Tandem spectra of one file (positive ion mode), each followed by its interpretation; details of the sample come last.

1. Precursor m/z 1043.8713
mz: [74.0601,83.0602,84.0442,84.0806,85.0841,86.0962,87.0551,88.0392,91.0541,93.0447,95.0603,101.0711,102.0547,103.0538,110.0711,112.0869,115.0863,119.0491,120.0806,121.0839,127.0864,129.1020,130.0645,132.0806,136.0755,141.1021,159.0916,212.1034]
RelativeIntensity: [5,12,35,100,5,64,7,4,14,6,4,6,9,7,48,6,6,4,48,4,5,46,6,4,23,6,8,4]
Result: Fragments with one fitting formula: 159.0916 C10H11N2+, 141.1021 C7H13N2O+, 136.0755 C8H10NO+, 130.0645 C9H8N+, 129.1020 C6H13N2O+, 120.0806 C8H10N+, 115.0863 C5H11N2O+, 112.0869 C5H10N3+, 110.0711 C5H8N3+, 103.0538 C8H7+, 102.0547 C4H8NO2+, 101.0711 C4H9N2O+, 93.0447 C5H5N2+, 91.0541 C7H7+, 87.0551 C3H7N2O+, 86.0962 C5H12N+, 84.0806 C5H10N+, 84.0442 C4H6NO+, 83.0602 C4H7N2+. No confident formula. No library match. tR 148 s.

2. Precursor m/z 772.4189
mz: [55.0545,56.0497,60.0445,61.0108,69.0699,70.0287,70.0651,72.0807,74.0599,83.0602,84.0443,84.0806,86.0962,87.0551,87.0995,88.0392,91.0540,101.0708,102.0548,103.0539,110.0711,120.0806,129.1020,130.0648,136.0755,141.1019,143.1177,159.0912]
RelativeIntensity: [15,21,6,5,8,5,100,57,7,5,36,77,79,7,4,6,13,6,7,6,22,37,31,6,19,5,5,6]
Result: Fragments with one fitting formula: 159.0912 C10H11N2+, 136.0755 C8H10NO+, 130.0648 C9H8N+, 129.1020 C6H13N2O+, 120.0806 C8H10N+, 110.0711 C5H8N3+, 103.0539 C8H7+, 102.0548 C4H8NO2+, 101.0708 C4H9N2O+, 91.0540 C7H7+, 88.0392 C3H6NO2+, 87.0551 C3H7N2O+, 86.0962 C5H12N+, 84.0806 C5H10N+, 84.0443 C4H6NO+, 83.0602 C4H7N2+, 74.0599 C3H8NO+, 72.0807 C4H10N+, 70.0651 C4H8N+, 69.0699 C5H9+, 60.0445 C2H6NO+, 56.0497 C3H6N+, 55.0545 C4H7+. No confident formula. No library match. tR 149 s.

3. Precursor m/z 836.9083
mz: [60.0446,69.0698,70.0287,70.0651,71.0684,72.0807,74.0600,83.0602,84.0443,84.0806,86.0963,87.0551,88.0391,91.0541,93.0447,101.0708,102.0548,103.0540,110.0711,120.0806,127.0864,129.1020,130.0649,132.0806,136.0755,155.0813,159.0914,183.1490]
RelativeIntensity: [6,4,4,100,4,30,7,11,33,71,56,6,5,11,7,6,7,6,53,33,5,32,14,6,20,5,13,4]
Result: Fragments with one fitting formula: 159.0914 C10H11N2+, 136.0755 C8H10NO+, 132.0806 C9H10N+, 130.0649 C9H8N+, 129.1020 C6H13N2O+, 120.0806 C8H10N+, 110.0711 C5H8N3+, 103.0540 C8H7+, 102.0548 C4H8NO2+, 101.0708 C4H9N2O+, 93.0447 C5H5N2+, 91.0541 C7H7+, 87.0551 C3H7N2O+, 86.0963 C5H12N+, 84.0806 C5H10N+, 84.0443 C4H6NO+, 83.0602 C4H7N2+, 74.0600 C3H8NO+, 72.0807 C4H10N+, 70.0651 C4H8N+, 60.0446 C2H6NO+. No confident formula. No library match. tR 150 s.

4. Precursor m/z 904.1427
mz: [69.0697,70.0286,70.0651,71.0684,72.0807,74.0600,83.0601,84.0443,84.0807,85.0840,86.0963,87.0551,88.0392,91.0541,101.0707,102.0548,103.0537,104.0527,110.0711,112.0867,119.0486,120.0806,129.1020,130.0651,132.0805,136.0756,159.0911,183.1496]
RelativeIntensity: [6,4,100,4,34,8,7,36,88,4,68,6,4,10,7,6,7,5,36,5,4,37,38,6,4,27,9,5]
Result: Fragments with one fitting formula: 159.0911 C10H11N2+, 136.0756 C8H10NO+, 130.0651 C9H8N+, 129.1020 C6H13N2O+, 120.0806 C8H10N+, 110.0711 C5H8N3+, 103.0537 C8H7+, 102.0548 C4H8NO2+, 101.0707 C4H9N2O+, 91.0541 C7H7+, 87.0551 C3H7N2O+, 86.0963 C5H12N+, 84.0807 C5H10N+, 84.0443 C4H6NO+, 83.0601 C4H7N2+, 74.0600 C3H8NO+, 72.0807 C4H10N+, 70.0651 C4H8N+, 69.0697 C5H9+. No confident formula. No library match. tR 354 s.

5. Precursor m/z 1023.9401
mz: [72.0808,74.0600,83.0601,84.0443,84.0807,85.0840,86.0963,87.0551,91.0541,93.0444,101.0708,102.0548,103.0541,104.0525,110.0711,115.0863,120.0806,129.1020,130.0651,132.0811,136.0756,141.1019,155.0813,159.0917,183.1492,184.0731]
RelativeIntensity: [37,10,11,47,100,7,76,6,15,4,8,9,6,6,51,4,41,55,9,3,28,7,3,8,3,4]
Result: Fragments with one fitting formula: 159.0917 C10H11N2+, 141.1019 C7H13N2O+, 136.0756 C8H10NO+, 130.0651 C9H8N+, 129.1020 C6H13N2O+, 120.0806 C8H10N+, 110.0711 C5H8N3+, 103.0541 C8H7+, 102.0548 C4H8NO2+, 101.0708 C4H9N2O+, 91.0541 C7H7+, 87.0551 C3H7N2O+, 86.0963 C5H12N+, 84.0807 C5H10N+, 84.0443 C4H6NO+, 83.0601 C4H7N2+, 74.0600 C3H8NO+, 72.0808 C4H10N+. No confident formula. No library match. tR 354 s.

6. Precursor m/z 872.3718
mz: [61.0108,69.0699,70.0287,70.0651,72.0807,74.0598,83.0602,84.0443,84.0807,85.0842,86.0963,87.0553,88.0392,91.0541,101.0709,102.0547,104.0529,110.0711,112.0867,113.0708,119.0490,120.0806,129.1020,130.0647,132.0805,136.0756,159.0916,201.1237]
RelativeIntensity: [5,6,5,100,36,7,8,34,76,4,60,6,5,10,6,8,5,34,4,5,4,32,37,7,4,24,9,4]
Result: Fragments with one fitting formula: 159.0916 C10H11N2+, 136.0756 C8H10NO+, 130.0647 C9H8N+, 129.1020 C6H13N2O+, 120.0806 C8H10N+, 110.0711 C5H8N3+, 102.0547 C4H8NO2+, 101.0709 C4H9N2O+, 91.0541 C7H7+, 88.0392 C3H6NO2+, 87.0553 C3H7N2O+, 86.0963 C5H12N+, 84.0807 C5H10N+, 84.0443 C4H6NO+, 83.0602 C4H7N2+, 74.0598 C3H8NO+, 72.0807 C4H10N+, 70.0651 C4H8N+, 69.0699 C5H9+. No confident formula. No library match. tR 358 s.

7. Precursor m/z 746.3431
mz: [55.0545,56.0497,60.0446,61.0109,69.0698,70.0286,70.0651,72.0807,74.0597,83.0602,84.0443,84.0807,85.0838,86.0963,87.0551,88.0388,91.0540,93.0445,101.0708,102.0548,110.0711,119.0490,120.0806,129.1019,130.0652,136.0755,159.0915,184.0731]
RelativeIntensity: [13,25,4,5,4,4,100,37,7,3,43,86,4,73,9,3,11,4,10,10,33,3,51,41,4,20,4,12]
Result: Fragments with one fitting formula: 136.0755 C8H10NO+, 129.1019 C6H13N2O+, 120.0806 C8H10N+, 110.0711 C5H8N3+, 102.0548 C4H8NO2+, 101.0708 C4H9N2O+, 91.0540 C7H7+, 87.0551 C3H7N2O+, 86.0963 C5H12N+, 84.0807 C5H10N+, 84.0443 C4H6NO+, 74.0597 C3H8NO+, 72.0807 C4H10N+, 70.0651 C4H8N+, 56.0497 C3H6N+, 55.0545 C4H7+. No confident formula. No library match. tR 358 s.

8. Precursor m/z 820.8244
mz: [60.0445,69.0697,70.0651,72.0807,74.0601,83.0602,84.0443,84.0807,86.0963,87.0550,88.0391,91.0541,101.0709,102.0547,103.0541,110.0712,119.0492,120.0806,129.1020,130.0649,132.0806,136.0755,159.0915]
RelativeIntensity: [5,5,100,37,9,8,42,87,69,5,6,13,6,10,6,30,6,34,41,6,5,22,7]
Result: Fragments with one fitting formula: 159.0915 C10H11N2+, 136.0755 C8H10NO+, 132.0806 C9H10N+, 130.0649 C9H8N+, 129.1020 C6H13N2O+, 120.0806 C8H10N+, 110.0712 C5H8N3+, 103.0541 C8H7+, 102.0547 C4H8NO2+, 101.0709 C4H9N2O+, 91.0541 C7H7+, 88.0391 C3H6NO2+, 86.0963 C5H12N+, 84.0807 C5H10N+, 84.0443 C4H6NO+, 83.0602 C4H7N2+, 74.0601 C3H8NO+, 72.0807 C4H10N+, 70.0651 C4H8N+, 69.0697 C5H9+, 60.0445 C2H6NO+. No confident formula. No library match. tR 359 s.

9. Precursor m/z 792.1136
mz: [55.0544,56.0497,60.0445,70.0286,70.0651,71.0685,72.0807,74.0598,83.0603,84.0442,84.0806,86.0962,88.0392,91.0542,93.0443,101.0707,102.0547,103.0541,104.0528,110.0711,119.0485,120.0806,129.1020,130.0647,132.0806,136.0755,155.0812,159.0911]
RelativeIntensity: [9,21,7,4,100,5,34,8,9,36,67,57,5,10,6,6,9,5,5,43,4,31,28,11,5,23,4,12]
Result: Fragments with one fitting formula: 159.0911 C10H11N2+, 136.0755 C8H10NO+, 132.0806 C9H10N+, 130.0647 C9H8N+, 129.1020 C6H13N2O+, 120.0806 C8H10N+, 110.0711 C5H8N3+, 102.0547 C4H8NO2+, 101.0707 C4H9N2O+, 93.0443 C5H5N2+, 91.0542 C7H7+, 86.0962 C5H12N+, 84.0806 C5H10N+, 84.0442 C4H6NO+, 83.0603 C4H7N2+, 74.0598 C3H8NO+, 72.0807 C4H10N+, 70.0651 C4H8N+, 60.0445 C2H6NO+, 56.0497 C3H6N+, 55.0544 C4H7+. No confident formula. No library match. tR 361 s.

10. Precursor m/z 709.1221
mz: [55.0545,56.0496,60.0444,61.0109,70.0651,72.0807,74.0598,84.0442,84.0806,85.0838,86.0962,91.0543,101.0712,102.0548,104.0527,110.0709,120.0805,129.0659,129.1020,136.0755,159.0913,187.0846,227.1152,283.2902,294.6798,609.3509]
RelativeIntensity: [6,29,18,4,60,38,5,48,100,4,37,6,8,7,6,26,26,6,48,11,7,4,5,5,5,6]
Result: Fragments with one fitting formula: 159.0913 C10H11N2+, 136.0755 C8H10NO+, 129.1020 C6H13N2O+, 129.0659 C5H9N2O2+, 120.0805 C8H10N+, 110.0709 C5H8N3+, 102.0548 C4H8NO2+, 101.0712 C4H9N2O+, 91.0543 C7H7+, 86.0962 C5H12N+, 84.0806 C5H10N+, 84.0442 C4H6NO+, 72.0807 C4H10N+, 70.0651 C4H8N+, 60.0444 C2H6NO+, 56.0496 C3H6N+, 55.0545 C4H7+. No confident formula. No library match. tR 364 s.

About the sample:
Organism or sample type: Mus musculus
Instrument: Q Exactive
Run details: health: uninfected; method: C8 reverse phase, positive ESI, Q Exactive Plus, ddMS2; time: 12 days; stomach position: middle; material: stomach tissue
Study: Mice GIMap Stomach Positive
Accession: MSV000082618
